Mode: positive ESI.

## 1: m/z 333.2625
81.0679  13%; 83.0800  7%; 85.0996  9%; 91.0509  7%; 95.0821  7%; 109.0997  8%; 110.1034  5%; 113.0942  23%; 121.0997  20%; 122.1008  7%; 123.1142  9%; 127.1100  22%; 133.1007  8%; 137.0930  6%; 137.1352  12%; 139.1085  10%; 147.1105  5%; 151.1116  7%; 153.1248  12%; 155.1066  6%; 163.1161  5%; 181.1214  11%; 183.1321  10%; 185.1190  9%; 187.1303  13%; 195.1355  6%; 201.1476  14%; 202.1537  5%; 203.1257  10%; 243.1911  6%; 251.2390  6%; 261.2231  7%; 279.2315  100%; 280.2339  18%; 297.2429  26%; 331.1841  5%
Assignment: Composition C18H37O5+; not identified further. This scan alone may not settle the call. Confidence 0.96. RT 293 s.
Fragment ions: m/z 133.1007 C10H13+ | m/z 151.1116 C10H15O+ | m/z 155.1066 C9H15O2+ | m/z 181.1214 C11H17O2+ | m/z 201.1476 C11H21O3+ | m/z 279.2315 C18H31O2+ (3 H2O lost) | m/z 297.2429 C18H33O3+ (2 H2O lost)
Possible structures for C18H36O5 [M+H]+ (probability): Isophloionolic acid, O=C(O)CCCCCCCC(O)C(O)CCCCCCCCO: 13% | 9,10,13-trihydroxystearic acid, CCCCCC(O)CCC(O)C(O)CCCCCCCC(=O)O: 4% | 9,10,12-trihydroxyoctadecanoic acid, CCCCCCC(O)CC(O)C(O)CCCCCCCC(=O)O: 3% | something else: 80%

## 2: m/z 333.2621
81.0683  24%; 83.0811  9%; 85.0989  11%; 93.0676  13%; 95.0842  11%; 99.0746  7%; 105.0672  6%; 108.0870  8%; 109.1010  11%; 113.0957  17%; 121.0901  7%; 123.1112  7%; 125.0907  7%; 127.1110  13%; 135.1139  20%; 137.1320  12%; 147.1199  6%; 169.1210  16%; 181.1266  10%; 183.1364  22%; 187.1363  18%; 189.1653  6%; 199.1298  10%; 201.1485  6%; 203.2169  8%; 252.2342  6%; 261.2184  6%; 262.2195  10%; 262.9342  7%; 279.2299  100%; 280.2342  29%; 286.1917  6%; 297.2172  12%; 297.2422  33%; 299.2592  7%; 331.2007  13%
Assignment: Composition C18H37O5+; not identified further. This scan alone may not settle the call. Confidence 0.94. RT 294 s.
Fragment ions: m/z 109.1010 C8H13+ | m/z 113.0957 C7H13O+ | m/z 127.1110 C8H15O+ | m/z 137.1320 C10H17+ | m/z 169.1210 C10H17O2+ | m/z 183.1364 C11H19O2+ | m/z 201.1485 C11H21O3+ | m/z 279.2299 C18H31O2+ (3 H2O lost) | m/z 297.2422 C18H33O3+ (2 H2O lost)

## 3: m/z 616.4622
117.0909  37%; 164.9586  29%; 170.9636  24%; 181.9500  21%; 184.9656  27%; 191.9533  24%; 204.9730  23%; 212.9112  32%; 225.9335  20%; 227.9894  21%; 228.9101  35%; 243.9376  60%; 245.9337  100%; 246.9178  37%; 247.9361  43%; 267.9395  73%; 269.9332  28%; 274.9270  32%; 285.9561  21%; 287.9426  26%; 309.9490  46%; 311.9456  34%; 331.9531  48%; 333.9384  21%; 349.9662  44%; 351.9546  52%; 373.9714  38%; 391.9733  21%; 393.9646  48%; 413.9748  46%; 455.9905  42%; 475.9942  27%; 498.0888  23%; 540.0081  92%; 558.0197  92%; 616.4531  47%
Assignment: Ion formula probably C30H66NO11+. This scan alone may not settle the call. Much of the strong signal is not assigned to this ion. RT 306 s.

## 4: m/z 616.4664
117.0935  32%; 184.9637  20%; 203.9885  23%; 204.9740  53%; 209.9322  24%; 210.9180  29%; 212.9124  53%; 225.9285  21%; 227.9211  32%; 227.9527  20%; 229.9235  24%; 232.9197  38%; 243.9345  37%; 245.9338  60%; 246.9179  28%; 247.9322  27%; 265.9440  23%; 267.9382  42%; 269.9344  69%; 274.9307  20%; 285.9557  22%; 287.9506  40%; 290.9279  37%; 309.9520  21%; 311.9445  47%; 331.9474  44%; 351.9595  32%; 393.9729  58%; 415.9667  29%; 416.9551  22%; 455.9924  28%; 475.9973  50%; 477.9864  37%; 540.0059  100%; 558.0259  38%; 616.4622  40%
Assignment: Ion formula probably C30H66NO11+. This scan alone may not settle the call. Much of the strong signal is not assigned to this ion. RT 307 s.

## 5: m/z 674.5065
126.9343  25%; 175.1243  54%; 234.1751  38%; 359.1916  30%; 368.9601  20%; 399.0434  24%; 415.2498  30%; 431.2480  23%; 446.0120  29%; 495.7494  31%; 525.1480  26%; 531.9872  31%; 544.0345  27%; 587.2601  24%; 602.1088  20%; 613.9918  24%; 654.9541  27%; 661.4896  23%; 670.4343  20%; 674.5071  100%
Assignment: Ion formula probably C33H72NO12+. This scan alone may not settle the call. Much of the strong signal is not assigned to this ion. RT 322 s.

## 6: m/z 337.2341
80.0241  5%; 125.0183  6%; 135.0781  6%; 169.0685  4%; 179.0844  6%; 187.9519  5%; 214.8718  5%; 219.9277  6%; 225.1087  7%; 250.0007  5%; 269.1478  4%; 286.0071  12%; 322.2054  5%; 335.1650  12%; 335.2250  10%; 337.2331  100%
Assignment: Ion formula probably C18H34NaO4+. This scan alone may not settle the call. RT 333 s.

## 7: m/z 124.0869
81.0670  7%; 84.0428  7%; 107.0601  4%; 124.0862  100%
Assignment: Likely formula C6H9N3 ([M+H]+, ion C6H10N3+). RT 346 s.

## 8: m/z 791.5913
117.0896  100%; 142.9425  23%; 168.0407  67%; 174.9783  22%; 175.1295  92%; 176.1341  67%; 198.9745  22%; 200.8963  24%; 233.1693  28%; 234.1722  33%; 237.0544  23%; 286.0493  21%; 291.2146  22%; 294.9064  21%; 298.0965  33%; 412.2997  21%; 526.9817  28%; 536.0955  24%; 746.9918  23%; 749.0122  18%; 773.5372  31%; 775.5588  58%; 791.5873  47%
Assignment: Ion formula probably C42H84N2O9P+. RT 353 s.

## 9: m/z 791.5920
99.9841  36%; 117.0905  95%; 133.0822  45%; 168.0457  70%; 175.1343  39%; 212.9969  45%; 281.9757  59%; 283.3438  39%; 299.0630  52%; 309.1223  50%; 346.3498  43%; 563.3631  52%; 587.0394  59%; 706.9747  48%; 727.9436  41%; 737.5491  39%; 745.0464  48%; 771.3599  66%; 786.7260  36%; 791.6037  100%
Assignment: Ion formula probably C42H84N2O9P+. This scan alone may not settle the call. RT 353 s.

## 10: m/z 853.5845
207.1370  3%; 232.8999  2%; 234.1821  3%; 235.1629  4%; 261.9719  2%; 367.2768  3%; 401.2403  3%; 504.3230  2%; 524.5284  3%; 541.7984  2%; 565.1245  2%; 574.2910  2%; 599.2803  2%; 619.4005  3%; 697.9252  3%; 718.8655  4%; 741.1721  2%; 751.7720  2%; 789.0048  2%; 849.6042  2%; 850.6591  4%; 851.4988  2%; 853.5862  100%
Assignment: Ion formula probably C42H86NaO15+. Another ion of the same compound would help confirm this. RT 367 s.

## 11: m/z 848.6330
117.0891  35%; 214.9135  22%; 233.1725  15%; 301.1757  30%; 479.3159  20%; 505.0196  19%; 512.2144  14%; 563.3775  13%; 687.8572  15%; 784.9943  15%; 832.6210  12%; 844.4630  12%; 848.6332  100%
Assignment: Ion formula probably C42H90NO15+. This scan alone may not settle the call. RT 367 s.

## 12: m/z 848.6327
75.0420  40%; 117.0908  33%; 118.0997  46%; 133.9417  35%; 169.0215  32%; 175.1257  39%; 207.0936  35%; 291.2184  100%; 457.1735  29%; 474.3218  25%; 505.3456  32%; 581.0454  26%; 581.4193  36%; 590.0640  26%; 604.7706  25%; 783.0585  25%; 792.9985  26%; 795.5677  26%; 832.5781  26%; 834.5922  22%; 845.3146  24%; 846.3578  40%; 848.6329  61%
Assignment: Ion formula probably C42H90NO15+. This scan alone may not settle the call. RT 368 s.

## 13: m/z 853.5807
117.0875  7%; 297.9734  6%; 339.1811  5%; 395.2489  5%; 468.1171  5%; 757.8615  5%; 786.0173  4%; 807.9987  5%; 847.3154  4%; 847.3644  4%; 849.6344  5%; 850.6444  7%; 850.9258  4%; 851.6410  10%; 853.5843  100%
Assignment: Ion formula probably C42H86NaO15+. Another ion of the same compound would help confirm this. RT 370 s.

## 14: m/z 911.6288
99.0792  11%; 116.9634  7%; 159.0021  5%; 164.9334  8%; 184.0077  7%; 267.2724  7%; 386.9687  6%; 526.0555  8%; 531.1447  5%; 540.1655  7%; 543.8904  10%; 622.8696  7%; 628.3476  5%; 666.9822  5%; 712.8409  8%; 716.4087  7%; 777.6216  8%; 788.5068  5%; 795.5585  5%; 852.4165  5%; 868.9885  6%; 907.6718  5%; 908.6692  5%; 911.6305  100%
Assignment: Composition C45H92NaO16+; not identified further. Another ion of the same compound would help confirm this. RT 380 s.

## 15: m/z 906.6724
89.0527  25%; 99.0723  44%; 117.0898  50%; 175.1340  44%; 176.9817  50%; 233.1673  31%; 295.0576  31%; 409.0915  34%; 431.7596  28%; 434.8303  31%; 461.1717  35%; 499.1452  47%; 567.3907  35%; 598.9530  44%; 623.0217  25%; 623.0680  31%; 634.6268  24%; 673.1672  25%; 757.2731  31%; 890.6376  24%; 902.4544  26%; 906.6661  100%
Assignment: Ion formula probably C45H96NO16+. This scan alone may not settle the call. Much of the strong signal is not assigned to this ion. RT 382 s.

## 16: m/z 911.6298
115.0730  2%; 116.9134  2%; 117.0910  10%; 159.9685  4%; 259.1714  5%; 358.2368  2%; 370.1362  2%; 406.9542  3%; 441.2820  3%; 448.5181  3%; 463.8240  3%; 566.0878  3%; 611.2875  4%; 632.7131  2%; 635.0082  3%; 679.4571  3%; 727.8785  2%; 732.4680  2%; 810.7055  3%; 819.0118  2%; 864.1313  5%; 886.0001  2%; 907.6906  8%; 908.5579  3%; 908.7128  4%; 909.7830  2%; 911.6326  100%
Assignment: Ion formula probably C45H92NaO16+. Another ion of the same compound would help confirm this. RT 382 s.

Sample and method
Mass spectrometer: maXis
Study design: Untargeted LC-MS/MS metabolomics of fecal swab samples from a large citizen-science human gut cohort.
Run details: run type: blank
Dataset: AmericanGut3K dataset
Repository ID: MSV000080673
